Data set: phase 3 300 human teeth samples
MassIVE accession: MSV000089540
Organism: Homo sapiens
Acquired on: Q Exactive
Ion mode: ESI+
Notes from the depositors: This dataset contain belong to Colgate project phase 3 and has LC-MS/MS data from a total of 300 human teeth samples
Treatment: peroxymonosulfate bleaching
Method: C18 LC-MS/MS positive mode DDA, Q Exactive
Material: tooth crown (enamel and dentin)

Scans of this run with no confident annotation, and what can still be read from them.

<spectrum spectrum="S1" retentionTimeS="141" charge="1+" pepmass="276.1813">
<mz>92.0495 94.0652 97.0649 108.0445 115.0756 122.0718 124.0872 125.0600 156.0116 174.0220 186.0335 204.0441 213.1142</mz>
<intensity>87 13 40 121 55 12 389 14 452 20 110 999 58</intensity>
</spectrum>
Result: Tentative composition C13H26NO5+. A better scan would help confirm this. Some main peaks are unassigned, so the spectrum may be mixed.

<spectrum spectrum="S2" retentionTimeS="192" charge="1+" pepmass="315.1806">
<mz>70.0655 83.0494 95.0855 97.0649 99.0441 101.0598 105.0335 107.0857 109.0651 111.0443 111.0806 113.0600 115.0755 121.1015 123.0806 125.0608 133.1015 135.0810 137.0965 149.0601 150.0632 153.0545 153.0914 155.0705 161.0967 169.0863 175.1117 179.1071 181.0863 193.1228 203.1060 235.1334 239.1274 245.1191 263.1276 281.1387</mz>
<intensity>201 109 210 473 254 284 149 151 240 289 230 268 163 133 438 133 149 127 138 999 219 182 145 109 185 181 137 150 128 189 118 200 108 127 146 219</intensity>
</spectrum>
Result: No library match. No confident formula. Low-mass fragments fit 155.0705 C8H11O3+, 153.0914 C9H13O2+, 153.0545 C8H9O3+, 137.0965 C9H13O+, 135.0810 C9H11O+, 133.1015 C10H13+, 121.1015 C9H13+, 115.0755 C6H11O2+, 113.0600 C6H9O2+, 111.0806 C7H11O+, 111.0443 C6H7O2+, 109.0651 C7H9O+, 107.0857 C8H11+, 101.0598 C5H9O2+, 99.0441 C5H7O2+, 97.0649 C6H9O+, 95.0855 C7H11+, 83.0494 C5H7O+, 70.0655 C4H8N+.

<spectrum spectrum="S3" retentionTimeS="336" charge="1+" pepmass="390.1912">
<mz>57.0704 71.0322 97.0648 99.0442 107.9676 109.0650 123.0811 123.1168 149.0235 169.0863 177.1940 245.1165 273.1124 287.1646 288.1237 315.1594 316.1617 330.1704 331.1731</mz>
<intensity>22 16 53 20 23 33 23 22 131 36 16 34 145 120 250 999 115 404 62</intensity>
<label>"" "" "C6H9O+" "" "" "" "" "" "C8H5O3+" "" "" "" "C16H17O4+" "C18H23O3+" "C16H18NO4+" "C19H23O4+" "" "C19H24NO4+" ""</label>
</spectrum>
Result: Tentative composition C21H28NO6+. Confidence 0.71.

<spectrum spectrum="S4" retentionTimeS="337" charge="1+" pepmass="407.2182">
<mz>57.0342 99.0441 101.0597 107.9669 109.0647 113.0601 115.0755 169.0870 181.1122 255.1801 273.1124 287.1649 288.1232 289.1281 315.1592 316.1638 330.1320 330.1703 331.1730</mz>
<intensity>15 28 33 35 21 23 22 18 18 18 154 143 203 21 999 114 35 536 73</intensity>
<label>"" "" "" "" "" "" "" "" "" "" "C16H17O4+" "C18H23O3+" "C16H18NO4+" "" "C19H23O4+" "" "" "C19H24NO4+" ""</label>
</spectrum>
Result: Tentative composition C21H31N2O6+. Another ion of the same compound would help confirm this. Confidence 0.68.

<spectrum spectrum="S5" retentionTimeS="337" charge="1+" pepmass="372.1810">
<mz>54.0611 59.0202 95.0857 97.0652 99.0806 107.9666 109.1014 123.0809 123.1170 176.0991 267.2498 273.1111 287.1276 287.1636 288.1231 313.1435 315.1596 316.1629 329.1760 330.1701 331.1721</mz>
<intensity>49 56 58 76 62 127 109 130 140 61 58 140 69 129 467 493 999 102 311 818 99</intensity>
<label>"" "" "C7H11+" "C6H9O+" "C6H11O+" "" "C8H13+" "" "C9H15+" "" "" "" "C17H19O4+" "" "C16H18NO4+" "C19H21O4+" "C19H23O4+" "" "C20H25O4+" "C19H24NO4+" ""</label>
</spectrum>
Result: Tentative composition C21H26NO5+. Confidence 0.84.

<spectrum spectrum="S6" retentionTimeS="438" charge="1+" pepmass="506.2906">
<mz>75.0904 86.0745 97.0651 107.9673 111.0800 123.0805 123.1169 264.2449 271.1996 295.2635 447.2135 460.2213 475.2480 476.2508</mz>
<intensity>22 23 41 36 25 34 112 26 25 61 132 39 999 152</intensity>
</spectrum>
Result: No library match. Ranked ion formulas (unconfirmed): C31H40NO5+ 0.58. Top candidate: [M+H]+ of C31H39NO5. Assuming C31H40NO5+: fragments: 475.2480 C30H35O5+, 123.1169 C9H15+, 97.0651 C6H9O+. Losses from the precursor: CH5N to 475.2480.

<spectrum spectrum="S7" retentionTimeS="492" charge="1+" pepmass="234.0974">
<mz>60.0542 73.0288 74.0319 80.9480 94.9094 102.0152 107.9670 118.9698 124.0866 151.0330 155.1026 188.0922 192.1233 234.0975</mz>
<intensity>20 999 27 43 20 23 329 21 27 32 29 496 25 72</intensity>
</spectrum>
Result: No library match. No confident formula. Losses from the precursor: CH2O2 to 188.0922. Low-mass fragments fit 73.0288 C3H5O2+.
